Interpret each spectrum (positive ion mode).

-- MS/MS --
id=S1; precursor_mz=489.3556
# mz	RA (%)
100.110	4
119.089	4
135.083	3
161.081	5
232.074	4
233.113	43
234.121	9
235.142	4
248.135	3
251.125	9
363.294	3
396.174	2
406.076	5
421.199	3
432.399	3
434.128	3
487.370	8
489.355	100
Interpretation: The ion is C30H49O5+. This scan alone may not settle the call. Retention 505 s.

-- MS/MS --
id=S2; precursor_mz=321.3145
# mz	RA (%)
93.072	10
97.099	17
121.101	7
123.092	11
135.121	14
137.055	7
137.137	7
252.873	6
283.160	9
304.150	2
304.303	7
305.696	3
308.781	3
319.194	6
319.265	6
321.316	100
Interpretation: Best ion formula, uncertain: C22H41O+. This ion alone may not settle the call. Retention 506 s.

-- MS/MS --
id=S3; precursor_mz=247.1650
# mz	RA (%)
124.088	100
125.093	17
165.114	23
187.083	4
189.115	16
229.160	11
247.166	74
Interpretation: Best ion formula, uncertain: C12H19N6+. This scan alone may not settle the call. Confidence 0.89. Retention 507 s.
Peaks:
  m/z 124.088 C6H10N3+
  m/z 165.114 C8H13N4+
  m/z 189.115 C10H13N4+
  m/z 247.166 C12H19N6+ (precursor)

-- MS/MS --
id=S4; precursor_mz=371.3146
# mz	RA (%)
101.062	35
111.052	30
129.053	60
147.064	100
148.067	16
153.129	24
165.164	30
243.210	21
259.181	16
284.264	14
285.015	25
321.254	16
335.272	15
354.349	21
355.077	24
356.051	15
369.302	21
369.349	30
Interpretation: The ion is C22H43O4+. Some main peaks are unassigned, so the spectrum may be mixed. Retention 508 s.

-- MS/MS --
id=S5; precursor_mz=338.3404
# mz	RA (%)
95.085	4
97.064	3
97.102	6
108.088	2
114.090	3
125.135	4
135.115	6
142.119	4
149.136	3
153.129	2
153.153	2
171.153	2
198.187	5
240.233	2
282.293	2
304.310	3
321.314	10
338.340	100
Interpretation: The ion is C22H44NO+. Retention 509 s.

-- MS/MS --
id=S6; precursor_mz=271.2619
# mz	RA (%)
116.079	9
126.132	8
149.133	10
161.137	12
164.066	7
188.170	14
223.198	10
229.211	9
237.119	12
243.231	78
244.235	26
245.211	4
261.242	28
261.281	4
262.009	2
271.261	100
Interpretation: The ion is C17H35O2+. This scan alone may not settle the call. Retention 509 s.

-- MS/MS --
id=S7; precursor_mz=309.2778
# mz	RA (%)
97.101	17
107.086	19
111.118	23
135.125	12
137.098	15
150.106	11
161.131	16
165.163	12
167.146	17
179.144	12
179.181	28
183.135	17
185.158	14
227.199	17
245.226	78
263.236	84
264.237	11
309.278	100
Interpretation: Tentatively the lipid FA 18:2 ethyl ester (C20H36O2, [M+H]+). Confidence 0.65. Retention 510 s.
Peaks:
  m/z 97.101 C7H13+
  m/z 107.086 C8H11+
  m/z 111.118 C8H15+
  m/z 161.131 C12H17+
  m/z 165.163 C12H21+
  m/z 179.144 C12H19O+
  m/z 227.199 C14H27O2+
  m/z 245.226 C18H29+
  m/z 263.236 C18H31O+
  m/z 309.278 C20H37O2+ (precursor)

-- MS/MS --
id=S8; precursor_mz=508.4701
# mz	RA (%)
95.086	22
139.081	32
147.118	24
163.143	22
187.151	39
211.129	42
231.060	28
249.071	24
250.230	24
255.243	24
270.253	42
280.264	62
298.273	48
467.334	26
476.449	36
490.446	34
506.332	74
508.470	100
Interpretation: The ion is C32H62NO3+. This scan alone may not settle the call. Some main peaks are unassigned, so the spectrum may be mixed. Retention 511 s.

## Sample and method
Source: Homo sapiens
Acquired on: maXis
Preparation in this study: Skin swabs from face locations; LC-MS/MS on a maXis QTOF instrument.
Material: facial skin swab
Time: day 14, 84 hours after use
Treatment: Colgate facial cleanser
Data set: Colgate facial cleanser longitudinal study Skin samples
Keywords: Facial cleanser, skin, temporal
Repository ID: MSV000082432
